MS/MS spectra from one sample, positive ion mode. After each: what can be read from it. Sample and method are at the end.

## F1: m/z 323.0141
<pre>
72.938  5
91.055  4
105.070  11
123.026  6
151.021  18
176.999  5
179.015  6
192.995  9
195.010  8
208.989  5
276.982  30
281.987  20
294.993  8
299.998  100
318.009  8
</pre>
Probably not a sample metabolite as such: iron adduct ion, FeC12H15N2O3S+. Retention time: 1.9 min.

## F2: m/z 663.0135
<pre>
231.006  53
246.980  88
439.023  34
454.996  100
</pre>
Candidate ion formulas, none certain: C28H17NaO16P+ 0.28; C23H21O19P2+ 0.14. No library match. Retention time: 2.0 min.

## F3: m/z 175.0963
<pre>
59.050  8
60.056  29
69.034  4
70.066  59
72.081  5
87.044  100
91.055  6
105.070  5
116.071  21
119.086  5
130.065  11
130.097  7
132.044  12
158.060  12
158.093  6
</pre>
By mass alone: 158.093 C6H12N3O2+, 130.097 C5H12N3O+, 130.065 C9H8N+, 116.071 C5H10NO2+, 87.044 C4H7O2+, 70.066 C4H8N+, 59.050 C3H7O+. Formula: undetermined. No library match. Retention time: 2.0 min.

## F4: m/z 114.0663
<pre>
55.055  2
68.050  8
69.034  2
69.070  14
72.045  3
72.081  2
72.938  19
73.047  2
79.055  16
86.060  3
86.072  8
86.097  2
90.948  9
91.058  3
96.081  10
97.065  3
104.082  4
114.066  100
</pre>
The ion is C4H8N3O+. Retention time: 2.0 min.

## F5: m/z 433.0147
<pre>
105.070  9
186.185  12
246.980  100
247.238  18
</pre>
By mass alone: 105.070 C8H9+. Candidate ion formulas, none certain: C9H15N4O12P2+ 0.32. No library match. Retention time: 2.0 min.

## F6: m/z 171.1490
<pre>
55.055  35 [C4H7+ (C5H12N2O lost)]
57.034  7 [C3H5O+ (C6H14N2 lost)]
67.055  6 [C5H7+ (C4H12N2O lost)]
69.070  14 [C5H9+ (C4H10N2O lost)]
72.045  100 [C3H6NO+ (C6H13N lost)]
79.055  12 [C6H7+ (C3H12N2O lost)]
81.070  12 [C6H9+ (C3H10N2O lost)]
83.050  8 [C5H7O+ (C4H12N2 lost)]
83.086  40 [C6H11+ (C3H8N2O lost)]
84.045  7 [C4H6NO+ (C5H13N lost)]
89.071  92 [C3H9N2O+ (C6H10 lost)]
93.070  8 [C7H9+ (C2H10N2O lost)]
97.065  7 [C6H9O+ (C3H10N2 lost)]
107.086  11 [C8H11+ (CH8N2O lost)]
111.044  8
125.096  10 [C8H13O+ (CH6N2 lost)]
153.091  8
171.149  100 [precursor]
</pre>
C9H19N2O+; most likely C9H18N2O as [M+H]+. No structure assigned. Retention time: 2.1 min.
Ranked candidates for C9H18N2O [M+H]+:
3-Cyclohexyl-1,1-dimethylurea, CN(C)C(=O)NC1CCCCC1, p=0.46
not listed, p=0.54

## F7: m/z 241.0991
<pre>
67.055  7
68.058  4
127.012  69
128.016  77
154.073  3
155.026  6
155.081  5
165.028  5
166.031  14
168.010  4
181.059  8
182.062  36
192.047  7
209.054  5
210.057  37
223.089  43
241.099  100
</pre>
Probably not a sample metabolite as such: iron adduct ion, FeC10H21N2O+. Retention time: 2.4 min.

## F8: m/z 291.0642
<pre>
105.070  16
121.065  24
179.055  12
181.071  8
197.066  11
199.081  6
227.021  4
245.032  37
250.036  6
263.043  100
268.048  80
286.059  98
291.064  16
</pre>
By mass alone: 121.065 C8H9O+, 105.070 C8H9+. Formula: undetermined. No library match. Retention time: 2.5 min.

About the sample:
Sample origin: Mus musculus
MS platform: q-exactive plus
Treatment: uninfected control
Material: left ventricle, inner wall
Health: healthy control
Data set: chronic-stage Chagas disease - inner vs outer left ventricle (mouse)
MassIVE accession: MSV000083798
